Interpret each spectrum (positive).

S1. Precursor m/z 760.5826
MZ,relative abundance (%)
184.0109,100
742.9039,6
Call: Best ion formula, uncertain: C42H83NO8P+. A better scan would help confirm this. Much of the strong signal is not assigned to this ion. RT = 4258 s

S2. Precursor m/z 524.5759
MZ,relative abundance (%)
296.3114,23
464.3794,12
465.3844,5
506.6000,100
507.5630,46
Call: Best ion formula, uncertain: C35H74NO+. RT = 4624 s

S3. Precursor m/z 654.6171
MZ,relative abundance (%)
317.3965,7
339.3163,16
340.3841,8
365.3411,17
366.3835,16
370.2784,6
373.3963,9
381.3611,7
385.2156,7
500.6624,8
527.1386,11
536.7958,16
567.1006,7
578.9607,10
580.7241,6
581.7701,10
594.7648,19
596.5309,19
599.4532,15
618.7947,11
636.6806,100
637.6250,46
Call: Best ion formula, uncertain: C44H80NO2+. RT = 4356 s

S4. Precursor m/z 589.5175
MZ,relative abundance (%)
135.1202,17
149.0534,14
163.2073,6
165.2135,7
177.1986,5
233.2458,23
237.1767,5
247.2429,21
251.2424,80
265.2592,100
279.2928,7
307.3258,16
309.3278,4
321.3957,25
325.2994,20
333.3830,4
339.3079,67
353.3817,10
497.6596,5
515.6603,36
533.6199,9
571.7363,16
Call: Composition C38H69O4+; not identified further. A better scan would help confirm this. RT = 4254 s

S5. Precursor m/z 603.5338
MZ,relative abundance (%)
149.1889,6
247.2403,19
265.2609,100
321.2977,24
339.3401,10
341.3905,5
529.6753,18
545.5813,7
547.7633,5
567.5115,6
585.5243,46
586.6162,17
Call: Best ion formula, uncertain: C39H71O4+. RT = 4474 s

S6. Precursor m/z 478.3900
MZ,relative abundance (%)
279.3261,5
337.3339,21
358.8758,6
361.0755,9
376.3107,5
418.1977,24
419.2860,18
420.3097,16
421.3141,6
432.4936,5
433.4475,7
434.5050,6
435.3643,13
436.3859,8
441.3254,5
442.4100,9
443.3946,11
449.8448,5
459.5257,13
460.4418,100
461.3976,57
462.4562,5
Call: Best ion formula, uncertain: C29H52NO4+. A better scan would help confirm this. Much of the strong signal is not assigned to this ion. RT = 4492 s

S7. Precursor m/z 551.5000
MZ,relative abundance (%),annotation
95.0856,19,C7H11+
97.1012,7,C7H13+
109.1012,14,C8H13+
111.1168,3,C8H15+
123.1168,10,C9H15+
125.1324,2,C9H17+
137.1324,5,C10H17+
151.1478,2,C11H19+
165.1635,1,C12H21+
211.2056,1,C14H27O+
221.2263,3,C16H29+
239.2368,19,C16H31O+
300.3260,1,
551.5034,100,precursor
Call: Composition C35H67O4+; not identified further. Confidence 1.00. RT = 4261 s

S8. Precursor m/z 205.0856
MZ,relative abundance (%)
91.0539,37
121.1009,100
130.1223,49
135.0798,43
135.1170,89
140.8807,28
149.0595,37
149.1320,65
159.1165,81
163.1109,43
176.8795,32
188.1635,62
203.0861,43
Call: Best ion formula, uncertain: C12H13O3+. RT = 4479 s

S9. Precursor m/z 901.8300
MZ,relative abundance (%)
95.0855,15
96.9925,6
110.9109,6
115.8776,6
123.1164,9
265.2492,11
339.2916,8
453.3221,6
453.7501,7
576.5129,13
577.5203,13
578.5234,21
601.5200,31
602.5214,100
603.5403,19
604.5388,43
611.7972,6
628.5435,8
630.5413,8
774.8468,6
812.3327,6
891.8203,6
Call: Fragments with one fitting formula: 123.1164 C9H15+, 95.0855 C7H11+. No formula scored well. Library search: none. RT = 4326 s

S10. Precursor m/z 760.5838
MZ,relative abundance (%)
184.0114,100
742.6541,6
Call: Best ion formula, uncertain: C42H83NO8P+. A better scan would help confirm this. RT = 4570 s

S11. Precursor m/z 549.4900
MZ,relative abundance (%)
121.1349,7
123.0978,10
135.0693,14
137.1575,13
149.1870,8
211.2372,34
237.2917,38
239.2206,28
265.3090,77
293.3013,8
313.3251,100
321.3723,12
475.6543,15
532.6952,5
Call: Composition C35H65O4+; not identified further. A better scan would help confirm this. RT = 4232 s

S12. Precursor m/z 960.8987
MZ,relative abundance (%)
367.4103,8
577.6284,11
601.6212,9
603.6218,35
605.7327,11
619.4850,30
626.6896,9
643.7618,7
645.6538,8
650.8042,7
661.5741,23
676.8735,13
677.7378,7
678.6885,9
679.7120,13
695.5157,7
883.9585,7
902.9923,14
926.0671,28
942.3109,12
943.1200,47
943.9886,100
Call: Best ion formula, uncertain: C61H118NO6+. A better scan would help confirm this. RT = 4270 s

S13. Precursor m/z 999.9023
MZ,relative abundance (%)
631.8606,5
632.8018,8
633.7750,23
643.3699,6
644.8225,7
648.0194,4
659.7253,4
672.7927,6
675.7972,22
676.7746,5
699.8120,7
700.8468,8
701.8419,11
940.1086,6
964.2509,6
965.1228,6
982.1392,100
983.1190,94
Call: Best ion formula, uncertain: C63H119N2O6+. Another ion of the same compound would help confirm this. RT = 4346 s

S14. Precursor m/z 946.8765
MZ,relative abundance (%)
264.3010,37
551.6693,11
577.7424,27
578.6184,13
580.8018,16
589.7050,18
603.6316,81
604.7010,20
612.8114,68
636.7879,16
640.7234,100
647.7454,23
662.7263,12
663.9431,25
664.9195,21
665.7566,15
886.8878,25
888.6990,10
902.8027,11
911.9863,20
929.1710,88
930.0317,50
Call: Best ion formula, uncertain: C60H116NO6+. RT = 4264 s

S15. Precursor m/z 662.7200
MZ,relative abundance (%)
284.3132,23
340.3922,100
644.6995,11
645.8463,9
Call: Candidate ion formulas, none certain: C45H92NO+ (score 0.16, explains 39%). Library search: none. RT = 4246 s

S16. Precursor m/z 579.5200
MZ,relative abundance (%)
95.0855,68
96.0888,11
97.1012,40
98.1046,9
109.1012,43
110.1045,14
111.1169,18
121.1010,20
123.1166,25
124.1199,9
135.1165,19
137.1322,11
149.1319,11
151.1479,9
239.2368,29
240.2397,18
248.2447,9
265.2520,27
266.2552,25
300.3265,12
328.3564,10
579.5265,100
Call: Fragments with one fitting formula: 151.1479 C11H19+, 149.1319 C11H17+, 137.1322 C10H17+, 135.1165 C10H15+, 123.1166 C9H15+, 121.1010 C9H13+, 111.1169 C8H15+, 109.1012 C8H13+, 97.1012 C7H13+, 95.0855 C7H11+. No formula scored well. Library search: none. RT = 4275 s

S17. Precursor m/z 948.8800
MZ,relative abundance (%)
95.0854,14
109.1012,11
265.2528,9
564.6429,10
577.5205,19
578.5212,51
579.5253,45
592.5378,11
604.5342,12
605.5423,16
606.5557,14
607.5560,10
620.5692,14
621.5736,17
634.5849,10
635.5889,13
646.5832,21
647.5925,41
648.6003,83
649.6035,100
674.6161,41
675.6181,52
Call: Fragments with one fitting formula: 109.1012 C8H13+, 95.0854 C7H11+. No formula scored well. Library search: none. RT = 4359 s

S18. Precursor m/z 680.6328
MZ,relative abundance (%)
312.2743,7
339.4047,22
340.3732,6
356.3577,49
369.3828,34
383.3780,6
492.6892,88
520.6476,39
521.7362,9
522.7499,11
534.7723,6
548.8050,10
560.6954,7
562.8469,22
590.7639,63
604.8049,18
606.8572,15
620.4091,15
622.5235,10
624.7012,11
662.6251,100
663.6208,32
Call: Best ion formula, uncertain: C46H82NO2+. RT = 4361 s

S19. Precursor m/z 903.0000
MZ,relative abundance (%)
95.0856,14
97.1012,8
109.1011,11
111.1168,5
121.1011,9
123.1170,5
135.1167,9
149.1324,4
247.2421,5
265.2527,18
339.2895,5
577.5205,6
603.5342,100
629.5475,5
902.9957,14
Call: Fragments with one fitting formula: 135.1167 C10H15+, 121.1011 C9H13+, 111.1168 C8H15+, 109.1011 C8H13+, 97.1012 C7H13+, 95.0856 C7H11+. No formula scored well. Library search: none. RT = 4447 s

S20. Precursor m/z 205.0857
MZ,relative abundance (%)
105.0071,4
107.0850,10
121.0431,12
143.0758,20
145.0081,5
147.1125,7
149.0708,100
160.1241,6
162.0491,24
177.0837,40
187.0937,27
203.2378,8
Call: Fragments with one fitting formula: 107.0850 C8H11+. No formula scored well. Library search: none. RT = 4542 s

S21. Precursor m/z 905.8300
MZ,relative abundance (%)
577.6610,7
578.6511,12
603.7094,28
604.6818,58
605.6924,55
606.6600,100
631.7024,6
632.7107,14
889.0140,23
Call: Best ion formula, uncertain: C57H110NO6+. What was isolated is the M+1 isotope of that ion. RT = 4358 s

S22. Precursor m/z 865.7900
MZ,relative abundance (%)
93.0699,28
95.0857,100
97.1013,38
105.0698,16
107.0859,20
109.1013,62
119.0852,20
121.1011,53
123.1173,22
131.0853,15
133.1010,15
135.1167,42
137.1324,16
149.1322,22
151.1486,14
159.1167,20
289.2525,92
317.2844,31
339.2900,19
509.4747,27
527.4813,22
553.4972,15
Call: Fragments with one fitting formula: 159.1167 C12H15+, 151.1486 C11H19+, 149.1322 C11H17+, 137.1324 C10H17+, 135.1167 C10H15+, 133.1010 C10H13+, 131.0853 C10H11+, 123.1173 C9H15+, 121.1011 C9H13+, 119.0852 C9H11+, 109.1013 C8H13+, 107.0859 C8H11+, 105.0698 C8H9+, 97.1013 C7H13+, 95.0857 C7H11+, 93.0699 C7H9+. No formula scored well. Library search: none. RT = 4252 s

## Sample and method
Organism or sample type: Homo sapiens
Mass spectrometer: LTQ Orbitrap Velos
Extract: MPLEx chloroform/methanol, lipid phase
Treatment: icMERS-CoV infection
Time: 12 h
Material: primary human airway epithelial cells
Method: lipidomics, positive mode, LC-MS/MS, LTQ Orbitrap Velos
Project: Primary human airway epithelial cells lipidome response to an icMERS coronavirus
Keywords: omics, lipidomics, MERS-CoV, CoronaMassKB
